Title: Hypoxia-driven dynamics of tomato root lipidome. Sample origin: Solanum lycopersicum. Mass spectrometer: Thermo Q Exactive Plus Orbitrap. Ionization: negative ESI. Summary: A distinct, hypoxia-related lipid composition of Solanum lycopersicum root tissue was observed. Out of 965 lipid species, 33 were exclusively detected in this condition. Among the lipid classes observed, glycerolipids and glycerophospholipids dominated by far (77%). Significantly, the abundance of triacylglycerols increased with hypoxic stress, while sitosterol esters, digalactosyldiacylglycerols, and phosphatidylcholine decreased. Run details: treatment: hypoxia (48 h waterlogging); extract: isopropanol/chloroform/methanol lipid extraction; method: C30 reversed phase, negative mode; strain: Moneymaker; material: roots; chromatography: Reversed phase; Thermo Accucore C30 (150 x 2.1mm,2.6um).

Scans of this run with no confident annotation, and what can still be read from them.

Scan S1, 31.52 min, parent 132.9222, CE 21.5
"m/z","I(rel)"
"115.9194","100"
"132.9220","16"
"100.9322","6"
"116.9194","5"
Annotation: Likely inorganic or metal-containing ion. This scan alone may not settle the call. Confidence 0.76.

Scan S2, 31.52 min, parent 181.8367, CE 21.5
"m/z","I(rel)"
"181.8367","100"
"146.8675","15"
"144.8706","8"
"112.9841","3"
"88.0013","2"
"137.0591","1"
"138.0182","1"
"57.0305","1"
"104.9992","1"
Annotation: Likely inorganic or metal-containing ion. Confidence 0.80.

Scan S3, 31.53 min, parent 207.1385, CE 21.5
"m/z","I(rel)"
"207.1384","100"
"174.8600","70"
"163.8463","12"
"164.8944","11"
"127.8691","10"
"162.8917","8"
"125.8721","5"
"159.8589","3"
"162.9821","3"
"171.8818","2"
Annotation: Likely inorganic or metal-containing ion. Confidence 0.80. The spectrum may be mixed.

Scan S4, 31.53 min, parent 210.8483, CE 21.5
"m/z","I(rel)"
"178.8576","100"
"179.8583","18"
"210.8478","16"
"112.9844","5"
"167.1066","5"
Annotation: Likely inorganic or metal-containing ion. Confidence 0.80.

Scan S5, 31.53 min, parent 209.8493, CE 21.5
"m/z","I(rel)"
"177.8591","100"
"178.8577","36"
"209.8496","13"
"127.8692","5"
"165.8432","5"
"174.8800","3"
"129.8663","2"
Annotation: Likely inorganic or metal-containing ion. Confidence 0.80.

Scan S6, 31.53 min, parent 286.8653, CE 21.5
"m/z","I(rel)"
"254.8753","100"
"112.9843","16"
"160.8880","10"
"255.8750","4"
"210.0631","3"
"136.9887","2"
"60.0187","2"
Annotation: Likely inorganic or metal-containing ion. This scan alone may not settle the call. Confidence 0.78.

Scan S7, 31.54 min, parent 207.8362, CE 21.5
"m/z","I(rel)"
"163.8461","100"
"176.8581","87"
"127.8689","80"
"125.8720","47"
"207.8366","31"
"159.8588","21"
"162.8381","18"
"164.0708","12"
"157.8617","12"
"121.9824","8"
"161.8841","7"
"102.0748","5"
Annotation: Likely inorganic or metal-containing ion. Confidence 0.80. The spectrum may be mixed.

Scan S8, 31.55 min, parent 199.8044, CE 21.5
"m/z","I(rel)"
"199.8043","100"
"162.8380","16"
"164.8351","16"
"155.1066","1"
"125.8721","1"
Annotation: Likely inorganic or metal-containing ion. This scan alone may not settle the call. Confidence 0.78.

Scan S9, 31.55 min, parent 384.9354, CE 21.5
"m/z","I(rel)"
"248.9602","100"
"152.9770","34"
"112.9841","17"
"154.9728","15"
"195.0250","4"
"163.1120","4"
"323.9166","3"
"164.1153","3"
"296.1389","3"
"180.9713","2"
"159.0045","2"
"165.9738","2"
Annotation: Likely inorganic or metal-containing ion. Confidence 0.80. The spectrum may be mixed.

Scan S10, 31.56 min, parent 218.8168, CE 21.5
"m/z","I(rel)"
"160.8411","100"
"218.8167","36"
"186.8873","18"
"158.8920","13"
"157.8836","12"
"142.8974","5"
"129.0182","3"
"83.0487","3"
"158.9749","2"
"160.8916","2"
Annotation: Likely inorganic or metal-containing ion. Confidence 0.80.

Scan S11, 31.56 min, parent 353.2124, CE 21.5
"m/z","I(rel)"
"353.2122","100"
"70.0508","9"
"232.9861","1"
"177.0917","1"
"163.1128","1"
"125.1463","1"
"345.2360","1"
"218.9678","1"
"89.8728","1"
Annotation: Best ion formula, uncertain: C23H29O3-. This scan alone may not settle the call.

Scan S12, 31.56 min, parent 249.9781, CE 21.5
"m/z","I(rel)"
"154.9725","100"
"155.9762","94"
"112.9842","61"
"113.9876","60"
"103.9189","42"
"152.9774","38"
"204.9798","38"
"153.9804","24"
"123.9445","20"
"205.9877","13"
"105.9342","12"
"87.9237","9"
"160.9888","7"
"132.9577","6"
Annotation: Likely inorganic or metal-containing ion. Confidence 0.80. The spectrum may be mixed.

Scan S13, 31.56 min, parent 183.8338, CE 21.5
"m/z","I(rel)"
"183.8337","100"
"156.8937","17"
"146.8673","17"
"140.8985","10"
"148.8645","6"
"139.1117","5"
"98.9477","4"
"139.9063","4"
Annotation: Likely inorganic or metal-containing ion. Confidence 0.80.

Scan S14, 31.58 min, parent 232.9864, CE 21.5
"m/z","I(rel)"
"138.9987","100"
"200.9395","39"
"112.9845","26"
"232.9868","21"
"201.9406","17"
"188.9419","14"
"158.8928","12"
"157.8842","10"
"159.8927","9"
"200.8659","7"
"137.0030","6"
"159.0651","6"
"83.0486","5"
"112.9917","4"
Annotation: Likely inorganic or metal-containing ion. Confidence 0.80. The spectrum may be mixed.

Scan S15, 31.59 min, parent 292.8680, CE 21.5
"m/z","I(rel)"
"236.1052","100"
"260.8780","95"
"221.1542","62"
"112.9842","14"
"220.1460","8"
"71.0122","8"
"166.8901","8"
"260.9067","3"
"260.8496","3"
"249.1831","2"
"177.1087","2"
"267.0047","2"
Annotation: Likely inorganic or metal-containing ion. Confidence 0.80. The spectrum may be mixed.

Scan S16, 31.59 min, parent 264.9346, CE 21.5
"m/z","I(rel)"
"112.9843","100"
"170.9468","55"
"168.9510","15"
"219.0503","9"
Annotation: Likely inorganic or metal-containing ion. Confidence 0.80.

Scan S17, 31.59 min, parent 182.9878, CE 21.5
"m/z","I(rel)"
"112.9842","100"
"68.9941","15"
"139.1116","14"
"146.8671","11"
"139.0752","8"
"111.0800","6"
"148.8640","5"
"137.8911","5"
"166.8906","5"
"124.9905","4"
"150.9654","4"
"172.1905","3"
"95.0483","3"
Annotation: Likely inorganic or metal-containing ion. This scan alone may not settle the call. Confidence 0.78. The spectrum may be mixed.

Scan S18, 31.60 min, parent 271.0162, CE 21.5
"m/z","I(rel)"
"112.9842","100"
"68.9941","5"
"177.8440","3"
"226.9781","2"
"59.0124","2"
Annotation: Likely inorganic or metal-containing ion. This scan alone may not settle the call. Confidence 0.78.

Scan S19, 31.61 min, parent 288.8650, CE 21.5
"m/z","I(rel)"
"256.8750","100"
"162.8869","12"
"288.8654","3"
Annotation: Likely inorganic or metal-containing ion. Confidence 0.65.

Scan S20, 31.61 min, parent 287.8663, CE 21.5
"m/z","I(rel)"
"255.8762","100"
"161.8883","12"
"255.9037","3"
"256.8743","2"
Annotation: Likely inorganic or metal-containing ion. This scan alone may not settle the call. Confidence 0.78.

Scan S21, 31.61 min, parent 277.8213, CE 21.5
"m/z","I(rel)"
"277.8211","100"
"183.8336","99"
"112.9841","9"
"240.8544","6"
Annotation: Likely inorganic or metal-containing ion. This scan alone may not settle the call. Confidence 0.78.

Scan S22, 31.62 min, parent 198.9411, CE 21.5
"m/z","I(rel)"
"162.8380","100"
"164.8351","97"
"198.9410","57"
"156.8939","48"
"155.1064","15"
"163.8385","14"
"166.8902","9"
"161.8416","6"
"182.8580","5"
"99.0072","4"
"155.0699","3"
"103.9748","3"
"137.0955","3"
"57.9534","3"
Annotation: Likely inorganic or metal-containing ion. Confidence 0.80. The spectrum may be mixed.

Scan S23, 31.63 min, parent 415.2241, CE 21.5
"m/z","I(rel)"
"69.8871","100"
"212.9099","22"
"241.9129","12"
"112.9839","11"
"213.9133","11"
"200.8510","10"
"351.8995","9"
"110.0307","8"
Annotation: Best ion formula, uncertain: C23H31N2O5-. This scan alone may not settle the call. Some main peaks are unassigned, so the spectrum may be mixed.

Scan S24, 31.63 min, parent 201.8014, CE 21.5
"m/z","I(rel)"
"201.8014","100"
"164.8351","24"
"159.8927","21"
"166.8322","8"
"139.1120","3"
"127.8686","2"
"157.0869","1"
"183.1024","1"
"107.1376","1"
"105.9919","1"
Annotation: Likely inorganic or metal-containing ion. Confidence 0.80.

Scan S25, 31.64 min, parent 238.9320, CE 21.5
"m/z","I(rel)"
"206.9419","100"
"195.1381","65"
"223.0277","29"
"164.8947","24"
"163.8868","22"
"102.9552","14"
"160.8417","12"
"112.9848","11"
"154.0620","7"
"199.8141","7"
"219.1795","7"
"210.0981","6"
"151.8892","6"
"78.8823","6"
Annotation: Likely inorganic or metal-containing ion. Confidence 0.80. The spectrum may be mixed.

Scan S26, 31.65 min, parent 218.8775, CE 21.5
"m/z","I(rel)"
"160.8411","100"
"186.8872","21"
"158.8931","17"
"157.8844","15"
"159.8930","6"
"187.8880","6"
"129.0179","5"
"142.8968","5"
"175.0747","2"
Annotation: Likely inorganic or metal-containing ion. Confidence 0.80. The spectrum may be mixed.

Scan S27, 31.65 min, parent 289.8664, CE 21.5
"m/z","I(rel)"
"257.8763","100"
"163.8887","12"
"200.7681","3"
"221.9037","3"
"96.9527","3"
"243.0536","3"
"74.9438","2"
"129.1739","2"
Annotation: Likely inorganic or metal-containing ion. This scan alone may not settle the call. Confidence 0.78.

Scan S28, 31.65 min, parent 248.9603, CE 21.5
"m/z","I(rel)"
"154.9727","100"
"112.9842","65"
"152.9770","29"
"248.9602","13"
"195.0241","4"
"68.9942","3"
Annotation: Likely inorganic or metal-containing ion. Confidence 0.80.

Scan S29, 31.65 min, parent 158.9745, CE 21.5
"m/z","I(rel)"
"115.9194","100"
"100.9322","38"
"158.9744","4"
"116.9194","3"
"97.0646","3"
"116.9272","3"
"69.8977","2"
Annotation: Likely inorganic or metal-containing ion. Confidence 0.80.
